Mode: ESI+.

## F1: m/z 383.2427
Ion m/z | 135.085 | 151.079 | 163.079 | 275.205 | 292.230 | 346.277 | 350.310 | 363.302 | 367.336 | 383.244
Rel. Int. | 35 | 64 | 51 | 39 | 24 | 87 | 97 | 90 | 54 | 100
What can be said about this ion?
Tentative composition C21H35O6+. This spectrum alone may not be enough to confirm it. Some main peaks are unassigned, so the spectrum may be mixed. RT 5.4 min.

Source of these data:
Species: Mus musculus
MS platform: impact
Infection phase: post
Material: feces
Treatment: Trypanosoma cruzi infection (CL+Luc)
Time: day 28 post-infection
Method: LC-MS C18 positive ESI, maXis Impact
Latitude and longitude as deposited: 32.84 N, 117.26 W
Health: Chagas disease (infected)
Extract: 50% methanol
Accession: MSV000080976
